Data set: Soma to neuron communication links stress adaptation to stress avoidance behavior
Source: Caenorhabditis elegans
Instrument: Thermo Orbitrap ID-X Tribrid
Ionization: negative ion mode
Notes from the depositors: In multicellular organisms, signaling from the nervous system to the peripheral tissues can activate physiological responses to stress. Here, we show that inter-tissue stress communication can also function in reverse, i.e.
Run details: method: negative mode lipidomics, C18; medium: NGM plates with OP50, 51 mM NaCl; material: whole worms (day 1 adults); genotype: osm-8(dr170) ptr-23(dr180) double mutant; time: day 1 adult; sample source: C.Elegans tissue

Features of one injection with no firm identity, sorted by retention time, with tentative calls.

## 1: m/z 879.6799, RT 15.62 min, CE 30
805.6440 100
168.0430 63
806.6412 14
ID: A weak lead: SM 40:0;O4, C45H93N2O8P, [M+CH3COO]-. Estimated probability 0.75.
Peak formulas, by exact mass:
- 168.0430 = C4H11NO4P-
- 805.6440 = C44H90N2O8P- (loss of C3H6O2)

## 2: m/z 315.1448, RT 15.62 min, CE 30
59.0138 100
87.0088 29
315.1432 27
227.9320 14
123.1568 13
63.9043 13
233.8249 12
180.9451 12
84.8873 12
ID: Tentative composition C15H23O7-. A better scan would help confirm this. Estimated probability 0.90.
Peak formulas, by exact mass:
- 59.0138 = C2H3O2-
- 87.0088 = C3H3O3-
- 315.1432 = C15H23O7- (precursor)

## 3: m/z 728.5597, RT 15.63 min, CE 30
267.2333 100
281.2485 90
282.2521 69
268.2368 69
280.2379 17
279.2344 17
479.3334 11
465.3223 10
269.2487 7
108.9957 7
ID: C41H79NO7P-; most likely C41H80NO7P as [M-H]-. No structure assigned. Class: Glycerophospholipids. Estimated probability 0.81.
Peak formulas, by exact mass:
- 267.2333 = C17H31O2-
- 269.2487 = C17H33O2-
- 281.2485 = C18H33O2-
